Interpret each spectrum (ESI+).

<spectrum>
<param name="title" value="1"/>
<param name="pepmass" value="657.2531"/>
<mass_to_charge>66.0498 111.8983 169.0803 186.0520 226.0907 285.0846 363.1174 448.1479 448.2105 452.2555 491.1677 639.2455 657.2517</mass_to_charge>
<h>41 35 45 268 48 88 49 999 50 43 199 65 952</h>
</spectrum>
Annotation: Candidate ion formulas, none certain: C33H39F2N4O6S+ (90% of fragment height); C33H38N4NaO9+ (85% of fragment height). The first would be C33H38F2N4O6S as [M+H]+. If C33H39F2N4O6S+: fragments: 639.2455 C33H37F2N4O5S+, 448.1479 C25H20F2N3O3+. Collision energy 27.5.

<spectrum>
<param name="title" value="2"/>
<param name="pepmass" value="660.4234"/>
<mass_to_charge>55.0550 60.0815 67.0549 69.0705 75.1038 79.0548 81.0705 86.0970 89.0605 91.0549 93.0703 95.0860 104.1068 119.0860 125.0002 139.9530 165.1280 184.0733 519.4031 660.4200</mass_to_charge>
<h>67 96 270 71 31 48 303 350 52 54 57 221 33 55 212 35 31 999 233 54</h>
<ion>"C4H7+" "C3H10N+" "C5H7+" "C5H9+" "" "C6H7+" "C6H9+" "C5H12N+" "" "C7H7+" "C7H9+" "C7H11+" "" "C9H11+" "C2H6O4P+" "" "" "C5H15NO4P+" "" "precursor"</ion>
</spectrum>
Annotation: Best ion formula, uncertain: C34H63NO9P+. Collision energy 27.5.

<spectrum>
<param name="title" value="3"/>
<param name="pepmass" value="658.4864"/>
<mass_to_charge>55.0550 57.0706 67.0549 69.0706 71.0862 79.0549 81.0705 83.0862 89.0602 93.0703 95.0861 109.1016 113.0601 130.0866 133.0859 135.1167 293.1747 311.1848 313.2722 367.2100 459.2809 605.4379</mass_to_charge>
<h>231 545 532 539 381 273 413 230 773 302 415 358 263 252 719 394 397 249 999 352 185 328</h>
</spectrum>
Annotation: Low-mass fragments fit 135.1167 C10H15+, 133.0859 C6H13O3+, 130.0866 C6H12NO2+, 113.0601 C6H9O2+, 109.1016 C8H13+, 95.0861 C7H11+, 93.0703 C7H9+, 89.0602 C4H9O2+, 83.0862 C6H11+, 81.0705 C6H9+, 79.0549 C6H7+, 71.0862 C5H11+, 69.0706 C5H9+. Commonly read as 133.0859 (polyethylene glycol unit), 89.0602 (polyethylene glycol unit), though other structures fit. Collision energy 27.5.

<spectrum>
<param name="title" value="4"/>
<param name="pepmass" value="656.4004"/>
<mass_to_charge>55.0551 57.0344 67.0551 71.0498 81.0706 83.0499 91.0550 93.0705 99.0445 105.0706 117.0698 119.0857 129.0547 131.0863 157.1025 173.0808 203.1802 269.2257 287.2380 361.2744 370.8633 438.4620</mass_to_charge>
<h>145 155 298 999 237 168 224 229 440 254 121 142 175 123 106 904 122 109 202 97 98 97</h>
<ion>"C4H7+" "C3H5O+" "C5H7+" "C4H7O+" "C6H9+" "C5H7O+" "C7H7+" "C7H9+" "C5H7O2+" "C8H9+" "C9H9+" "C9H11+" "C6H9O3+" "C10H11+" "" "C8H13O4+" "C15H23+" "" "C20H31O+" "C23H37O3+" "" ""</ion>
</spectrum>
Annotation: Best ion formula, uncertain: C34H58NO11+. Collision energy 27.5.

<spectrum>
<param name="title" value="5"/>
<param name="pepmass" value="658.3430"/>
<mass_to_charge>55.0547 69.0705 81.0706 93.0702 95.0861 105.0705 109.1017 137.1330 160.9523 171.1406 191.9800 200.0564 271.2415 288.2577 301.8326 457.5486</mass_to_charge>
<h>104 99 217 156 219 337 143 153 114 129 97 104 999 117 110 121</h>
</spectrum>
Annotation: Best ion formula, uncertain: C32H52NO13+. Collision energy 27.5.

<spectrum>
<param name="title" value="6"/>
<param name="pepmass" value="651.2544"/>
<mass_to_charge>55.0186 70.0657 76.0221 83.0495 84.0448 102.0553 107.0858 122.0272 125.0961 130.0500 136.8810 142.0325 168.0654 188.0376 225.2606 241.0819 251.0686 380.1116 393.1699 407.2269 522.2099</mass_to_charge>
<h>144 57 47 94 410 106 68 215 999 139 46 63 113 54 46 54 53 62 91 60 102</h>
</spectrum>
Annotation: Low-mass fragments fit 130.0500 C5H8NO3+, 125.0961 C8H13O+, 107.0858 C8H11+, 102.0553 C4H8NO2+, 84.0448 C4H6NO+, 83.0495 C5H7O+, 70.0657 C4H8N+. Commonly read as 84.0448 (glutamate or glutamine fragment), though other structures fit. Collision energy 27.5.

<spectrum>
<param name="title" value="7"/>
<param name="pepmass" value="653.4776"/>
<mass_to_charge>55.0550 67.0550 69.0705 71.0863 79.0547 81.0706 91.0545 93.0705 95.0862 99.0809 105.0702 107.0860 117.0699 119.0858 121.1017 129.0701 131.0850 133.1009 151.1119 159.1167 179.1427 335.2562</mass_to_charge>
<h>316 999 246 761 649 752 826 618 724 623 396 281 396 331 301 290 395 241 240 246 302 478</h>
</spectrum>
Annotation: Low-mass fragments fit 159.1167 C12H15+, 151.1119 C10H15O+, 129.0701 C10H9+, 121.1017 C9H13+, 119.0858 C9H11+, 117.0699 C9H9+, 107.0860 C8H11+, 105.0702 C8H9+, 99.0809 C6H11O+, 95.0862 C7H11+, 93.0705 C7H9+, 91.0545 C7H7+, 81.0706 C6H9+, 79.0547 C6H7+, 69.0705 C5H9+. Commonly read as 91.0545 (benzyl or tropylium), though other structures fit. Collision energy 27.5.

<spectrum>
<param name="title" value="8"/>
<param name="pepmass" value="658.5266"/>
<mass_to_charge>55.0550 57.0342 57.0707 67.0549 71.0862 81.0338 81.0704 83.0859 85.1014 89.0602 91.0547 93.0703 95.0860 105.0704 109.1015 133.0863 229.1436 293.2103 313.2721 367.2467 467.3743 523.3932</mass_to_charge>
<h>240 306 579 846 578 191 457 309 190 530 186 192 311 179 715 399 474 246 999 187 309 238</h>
<ion>"C4H7+" "C3H5O+" "C4H9+" "C5H7+" "C5H11+" "C5H5O+" "C6H9+" "C6H11+" "C6H13+" "" "C7H7+" "C7H9+" "C7H11+" "C8H9+" "C8H13+" "" "C12H21O4+" "" "" "" "C28H51O5+ loss of C9H21NO3" ""</ion>
</spectrum>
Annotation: Best ion formula, uncertain: C37H72NO8+. The call may need more than this one scan. Collision energy 27.5.
Ranked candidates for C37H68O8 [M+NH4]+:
  CCCCC(CC)C(=O)OCC(COC(=O)C(CC)CCCC)(COC(=O)C(CC)CCCC)COC(=O)C(CC)CCCC (0.27)
  CCCC(CCC)C(=O)OCC(COC(=O)C(CCC)CCC)(COC(=O)C(CCC)CCC)COC(=O)C(CCC)CCC (0.08)
  CC(C)C(C(=O)OCC(COC(=O)C(C(C)C)C(C)C)(COC(=O)C(C(C)C)C(C)C)COC(=O)C(C(C)C)C(C)C)C(C)C (0.03)
  [3-octanoyloxy-2,2-bis(octanoyloxymethyl)propyl] octanoate, CCCCCCCC(=O)OCC(COC(=O)CCCCCCC)(COC(=O)CCCCCCC)COC(=O)CCCCCCC (0.03)
  something else (0.59)

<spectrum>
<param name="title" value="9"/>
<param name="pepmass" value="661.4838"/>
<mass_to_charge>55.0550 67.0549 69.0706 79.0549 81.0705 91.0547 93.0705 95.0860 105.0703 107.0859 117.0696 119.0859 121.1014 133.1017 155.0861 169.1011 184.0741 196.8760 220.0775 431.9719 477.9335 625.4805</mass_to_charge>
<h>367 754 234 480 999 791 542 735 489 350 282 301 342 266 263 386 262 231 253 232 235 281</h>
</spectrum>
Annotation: Low-mass fragments fit 169.1011 C13H13+, 155.0861 C12H11+, 133.1017 C10H13+, 121.1014 C9H13+, 119.0859 C9H11+, 107.0859 C8H11+, 105.0703 C8H9+, 95.0860 C7H11+, 93.0705 C7H9+, 91.0547 C7H7+, 81.0705 C6H9+, 79.0549 C6H7+. Commonly read as 91.0547 (benzyl or tropylium), though other structures fit. Collision energy 27.5.

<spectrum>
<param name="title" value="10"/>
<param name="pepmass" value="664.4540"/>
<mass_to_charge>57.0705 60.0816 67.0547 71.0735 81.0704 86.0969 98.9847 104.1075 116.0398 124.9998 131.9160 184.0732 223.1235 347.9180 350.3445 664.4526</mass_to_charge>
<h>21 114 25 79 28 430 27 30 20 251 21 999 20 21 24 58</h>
<ion>"" "C3H10N+" "" "" "" "C5H12N+" "" "" "" "C2H6O4P+" "" "C5H15NO4P+" "" "" "" "precursor"</ion>
</spectrum>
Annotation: Probably PC 26:1;O, C34H66NO9P, as [M+H]+. Collision energy 27.5.

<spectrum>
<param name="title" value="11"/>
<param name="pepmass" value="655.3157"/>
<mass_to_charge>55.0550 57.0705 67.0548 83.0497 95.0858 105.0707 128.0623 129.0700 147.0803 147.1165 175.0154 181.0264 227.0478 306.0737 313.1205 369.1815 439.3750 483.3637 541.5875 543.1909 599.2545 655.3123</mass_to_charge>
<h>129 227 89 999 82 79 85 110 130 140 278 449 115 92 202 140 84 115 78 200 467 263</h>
<ion>"C4H7+" "C4H9+" "C5H7+" "C5H7O+" "C7H11+" "C8H9+" "" "C10H9+" "C10H11O+" "C11H15+" "C6H8O4P+" "C5H10O5P+" "C10H12O4P+" "" "C15H22O5P+" "" "" "" "" "C25H37O9P2+ loss of C8H16" "C29H45O9P2+ loss of C4H8" "precursor"</ion>
</spectrum>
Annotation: Best ion formula, uncertain: C33H53O9P2+. Collision energy 27.5.
Ranked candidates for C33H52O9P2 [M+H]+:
  CC(C)(C)c1ccc(OP(=O)(O)OCC2(CO)COP(=O)(Oc3ccc(C(C)(C)C)cc3C(C)(C)C)OC2)c(C(C)(C)C)c1 (in silico) (0.13)
  something else (0.87)

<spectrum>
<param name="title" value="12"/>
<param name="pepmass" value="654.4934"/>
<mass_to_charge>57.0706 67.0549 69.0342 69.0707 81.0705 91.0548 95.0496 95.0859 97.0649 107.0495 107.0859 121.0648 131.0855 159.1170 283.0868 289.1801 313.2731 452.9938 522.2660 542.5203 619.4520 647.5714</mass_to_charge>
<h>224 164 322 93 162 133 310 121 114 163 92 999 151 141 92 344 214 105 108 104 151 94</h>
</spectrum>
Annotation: Low-mass fragments fit 159.1170 C12H15+, 131.0855 C10H11+, 121.0648 C8H9O+, 107.0859 C8H11+, 107.0495 C7H7O+, 97.0649 C6H9O+, 95.0859 C7H11+, 95.0496 C6H7O+, 91.0548 C7H7+, 81.0705 C6H9+, 69.0342 C4H5O+, 67.0549 C5H7+. Collision energy 27.5.

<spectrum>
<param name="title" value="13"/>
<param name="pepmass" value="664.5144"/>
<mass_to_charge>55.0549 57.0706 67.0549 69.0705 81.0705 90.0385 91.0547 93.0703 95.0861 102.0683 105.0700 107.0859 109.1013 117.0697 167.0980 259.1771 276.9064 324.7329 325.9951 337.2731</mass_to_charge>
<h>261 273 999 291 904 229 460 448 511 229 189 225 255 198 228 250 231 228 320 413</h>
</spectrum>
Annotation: Low-mass fragments fit 117.0697 C9H9+, 109.1013 C8H13+, 107.0859 C8H11+, 105.0700 C8H9+, 95.0861 C7H11+, 93.0703 C7H9+, 91.0547 C7H7+, 81.0705 C6H9+, 69.0705 C5H9+, 67.0549 C5H7+. Commonly read as 91.0547 (benzyl or tropylium), though other structures fit. Collision energy 27.5.

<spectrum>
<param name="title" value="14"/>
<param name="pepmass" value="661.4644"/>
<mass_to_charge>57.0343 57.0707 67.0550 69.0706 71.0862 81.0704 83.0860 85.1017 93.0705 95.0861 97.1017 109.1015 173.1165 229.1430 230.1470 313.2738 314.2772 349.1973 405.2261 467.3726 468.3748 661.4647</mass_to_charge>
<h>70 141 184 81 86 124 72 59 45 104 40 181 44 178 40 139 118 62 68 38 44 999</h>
<ion>"C3H5O+" "C4H9+" "C5H7+" "C5H9+" "C5H11+" "C6H9+" "C6H11+" "C6H13+" "C7H9+" "C7H11+" "C7H13+" "C8H13+" "" "C12H21O4+" "" "C19H37O3+" "" "" "C21H34NaO6+" "" "" "precursor"</ion>
</spectrum>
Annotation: Best ion formula, uncertain: C37H66NaO8+. The call may need more than this one scan. Collision energy 27.5.

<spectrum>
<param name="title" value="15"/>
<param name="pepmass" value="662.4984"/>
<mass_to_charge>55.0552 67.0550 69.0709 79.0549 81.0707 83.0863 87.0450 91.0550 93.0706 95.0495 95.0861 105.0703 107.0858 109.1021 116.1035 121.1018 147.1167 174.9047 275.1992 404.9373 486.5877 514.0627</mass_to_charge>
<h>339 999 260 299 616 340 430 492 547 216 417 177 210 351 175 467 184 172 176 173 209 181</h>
<ion>"C4H7+" "C5H7+" "C5H9+" "C6H7+" "C6H9+" "C6H11+" "C4H7O2+" "C7H7+" "C7H9+" "C6H7O+" "C7H11+" "C8H9+" "C8H11+" "C8H13+" "" "C9H13+" "C11H15+" "" "" "" "" ""</ion>
</spectrum>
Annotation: Best ion formula, uncertain: C39H68NO7+. Collision energy 27.5.

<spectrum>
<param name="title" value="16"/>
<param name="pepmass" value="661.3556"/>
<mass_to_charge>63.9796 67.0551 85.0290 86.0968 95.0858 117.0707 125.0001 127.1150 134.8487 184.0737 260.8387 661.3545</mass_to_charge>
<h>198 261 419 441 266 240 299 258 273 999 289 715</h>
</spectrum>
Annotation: Low-mass fragments fit 95.0858 C7H11+, 86.0968 C5H12N+, 85.0290 C4H5O2+. Collision energy 27.5.

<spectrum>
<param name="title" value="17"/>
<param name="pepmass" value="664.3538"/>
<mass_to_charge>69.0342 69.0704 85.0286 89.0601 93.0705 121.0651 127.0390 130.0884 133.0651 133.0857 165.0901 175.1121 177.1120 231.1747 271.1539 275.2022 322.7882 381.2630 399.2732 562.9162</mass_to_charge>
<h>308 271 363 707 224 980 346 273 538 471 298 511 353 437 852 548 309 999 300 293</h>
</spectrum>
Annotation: Low-mass fragments fit 133.0857 C6H13O3+, 127.0390 C6H7O3+, 121.0651 C8H9O+, 93.0705 C7H9+, 89.0601 C4H9O2+, 85.0286 C4H5O2+, 69.0704 C5H9+. Commonly read as 133.0857 (polyethylene glycol unit), 89.0601 (polyethylene glycol unit), though other structures fit. Collision energy 27.5.

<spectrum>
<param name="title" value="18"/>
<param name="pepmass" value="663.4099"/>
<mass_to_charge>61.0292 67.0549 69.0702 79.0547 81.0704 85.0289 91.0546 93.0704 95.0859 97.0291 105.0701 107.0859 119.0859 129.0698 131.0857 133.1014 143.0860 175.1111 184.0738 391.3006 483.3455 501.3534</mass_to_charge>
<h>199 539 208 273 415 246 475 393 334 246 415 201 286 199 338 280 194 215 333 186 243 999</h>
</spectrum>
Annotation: Low-mass fragments fit 143.0860 C11H11+, 133.1014 C10H13+, 131.0857 C10H11+, 129.0698 C10H9+, 119.0859 C9H11+, 107.0859 C8H11+, 105.0701 C8H9+, 97.0291 C5H5O2+, 95.0859 C7H11+, 93.0704 C7H9+, 91.0546 C7H7+, 85.0289 C4H5O2+, 81.0704 C6H9+, 79.0547 C6H7+, 69.0702 C5H9+, 67.0549 C5H7+. Commonly read as 91.0546 (benzyl or tropylium), though other structures fit. Collision energy 27.5.

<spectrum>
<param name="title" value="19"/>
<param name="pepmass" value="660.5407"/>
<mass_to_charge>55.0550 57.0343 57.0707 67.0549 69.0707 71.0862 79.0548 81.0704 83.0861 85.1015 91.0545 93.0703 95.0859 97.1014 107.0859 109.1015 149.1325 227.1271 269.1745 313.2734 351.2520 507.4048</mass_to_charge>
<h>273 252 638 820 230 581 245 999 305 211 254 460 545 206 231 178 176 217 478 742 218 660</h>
<ion>"C4H7+" "C3H5O+" "C4H9+" "C5H7+" "C5H9+" "C5H11+" "C6H7+" "C6H9+" "C6H11+" "C6H13+" "C7H7+" "C7H9+" "C7H11+" "C7H13+" "C8H11+" "C8H13+" "C11H17+" "" "C15H25O4+" "C19H37O3+" "" ""</ion>
</spectrum>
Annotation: Best ion formula, uncertain: C37H74NO8+. Collision energy 27.5.

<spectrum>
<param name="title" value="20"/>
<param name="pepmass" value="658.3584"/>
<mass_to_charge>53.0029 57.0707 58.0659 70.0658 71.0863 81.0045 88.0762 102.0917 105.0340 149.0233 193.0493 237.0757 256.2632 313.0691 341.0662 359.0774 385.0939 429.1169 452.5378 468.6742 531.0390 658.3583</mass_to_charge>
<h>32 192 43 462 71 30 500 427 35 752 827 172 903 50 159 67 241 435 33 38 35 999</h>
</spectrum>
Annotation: Low-mass fragments fit 149.0233 C8H5O3+, 102.0917 C5H12NO+, 88.0762 C4H10NO+. Commonly read as 149.0233 (phthalate), though other structures fit. Collision energy 27.5.

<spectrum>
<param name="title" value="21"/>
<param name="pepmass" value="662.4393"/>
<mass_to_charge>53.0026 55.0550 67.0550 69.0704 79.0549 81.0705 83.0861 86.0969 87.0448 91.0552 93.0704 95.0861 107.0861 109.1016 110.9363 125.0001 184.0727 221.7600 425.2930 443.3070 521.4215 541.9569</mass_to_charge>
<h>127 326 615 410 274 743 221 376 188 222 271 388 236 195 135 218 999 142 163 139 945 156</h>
<ion>"C3HO+" "C4H7+" "C5H7+" "C5H9+" "C6H7+" "C6H9+" "C6H11+" "C5H12N+" "C4H7O2+" "C7H7+" "C7H9+" "C7H11+" "C8H11+" "C8H13+" "" "C2H6O4P+" "C9H12O4+•" "" "" "" "C32H57O5+ loss of C2H8NO4P" ""</ion>
</spectrum>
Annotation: Best ion formula, uncertain: C34H65NO9P+. Collision energy 27.5.

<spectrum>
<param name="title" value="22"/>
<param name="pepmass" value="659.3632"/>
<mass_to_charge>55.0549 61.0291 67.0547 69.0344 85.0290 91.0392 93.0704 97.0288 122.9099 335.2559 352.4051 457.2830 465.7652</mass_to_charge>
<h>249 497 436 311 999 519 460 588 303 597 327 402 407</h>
<ion>"C4H7+" "C2H5O2+" "C5H7+" "C4H5O+" "C4H5O2+" "C3H7O3+" "C7H9+" "C5H5O2+" "" "" "" "" ""</ion>
</spectrum>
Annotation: Best ion formula, uncertain: C33H55O13+. Collision energy 27.5.

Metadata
Species named by the depositors: Physcomitrium patens
Acquired on: Q Exactive
Dataset: Reference metabolome of Physcomitrium patens, several tissues, redundant spectra removed
